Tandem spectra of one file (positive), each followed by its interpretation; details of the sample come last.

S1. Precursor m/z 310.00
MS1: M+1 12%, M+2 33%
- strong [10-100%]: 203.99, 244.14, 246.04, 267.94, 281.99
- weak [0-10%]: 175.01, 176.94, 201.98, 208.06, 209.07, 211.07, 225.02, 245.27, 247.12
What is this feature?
Reads as inorganic or metal-containing ion. A better scan would help confirm this. (p = 0.78). It comes off at 4.9 min. CE 35.

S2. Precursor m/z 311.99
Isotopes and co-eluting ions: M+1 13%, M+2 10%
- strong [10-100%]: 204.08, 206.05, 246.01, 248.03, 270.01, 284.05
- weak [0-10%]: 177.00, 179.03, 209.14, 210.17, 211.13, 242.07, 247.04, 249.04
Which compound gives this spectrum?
Reads as inorganic or metal-containing ion. A better scan would help confirm this. (p = 0.78). It comes off at 4.9 min. CE 35.

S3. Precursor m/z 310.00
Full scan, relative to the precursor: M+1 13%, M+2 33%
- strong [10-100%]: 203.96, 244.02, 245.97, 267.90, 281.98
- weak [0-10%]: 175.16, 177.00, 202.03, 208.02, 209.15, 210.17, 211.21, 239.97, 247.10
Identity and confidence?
Reads as inorganic or metal-containing ion. A better scan would help confirm this. (p = 0.78). It comes off at 4.9 min. CE 35.

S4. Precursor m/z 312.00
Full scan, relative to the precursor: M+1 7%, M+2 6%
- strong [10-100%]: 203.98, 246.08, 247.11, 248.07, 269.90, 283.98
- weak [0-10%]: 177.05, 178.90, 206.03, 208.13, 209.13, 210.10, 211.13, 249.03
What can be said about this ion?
Reads as inorganic or metal-containing ion. A better scan would help confirm this. (p = 0.78). It comes off at 5.0 min. CE 35.

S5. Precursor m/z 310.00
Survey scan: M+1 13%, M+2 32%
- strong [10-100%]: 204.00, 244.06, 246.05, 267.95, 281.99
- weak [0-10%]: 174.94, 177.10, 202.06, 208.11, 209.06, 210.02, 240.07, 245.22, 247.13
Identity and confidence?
Reads as inorganic or metal-containing ion. A better scan would help confirm this. (p = 0.78). It comes off at 5.0 min. CE 35.

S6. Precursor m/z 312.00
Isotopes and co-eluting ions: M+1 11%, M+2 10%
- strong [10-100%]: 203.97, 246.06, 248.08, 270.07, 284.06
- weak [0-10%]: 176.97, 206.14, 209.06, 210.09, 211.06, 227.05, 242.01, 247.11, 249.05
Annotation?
Reads as inorganic or metal-containing ion. A better scan would help confirm this. (p = 0.78). It comes off at 5.0 min. CE 35.

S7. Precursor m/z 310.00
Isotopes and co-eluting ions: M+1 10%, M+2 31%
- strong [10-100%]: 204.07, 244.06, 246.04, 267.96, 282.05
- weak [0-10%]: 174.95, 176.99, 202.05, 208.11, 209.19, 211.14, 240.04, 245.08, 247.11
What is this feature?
Reads as inorganic or metal-containing ion. A better scan would help confirm this. (p = 0.78). It comes off at 5.0 min. CE 35.

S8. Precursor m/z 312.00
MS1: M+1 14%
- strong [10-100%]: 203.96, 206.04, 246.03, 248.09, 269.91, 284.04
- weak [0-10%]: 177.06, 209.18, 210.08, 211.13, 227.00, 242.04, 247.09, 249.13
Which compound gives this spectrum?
Reads as inorganic or metal-containing ion. A better scan would help confirm this. (p = 0.78). It comes off at 5.0 min. CE 35.

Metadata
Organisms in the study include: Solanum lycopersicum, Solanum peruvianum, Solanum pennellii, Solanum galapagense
Mass spectrometer: LTQ-FT (Thermo Fisher Scientific)
Run details: tissue: fruit; organism: Solanum pennellii; cultivar: LA0716
Title: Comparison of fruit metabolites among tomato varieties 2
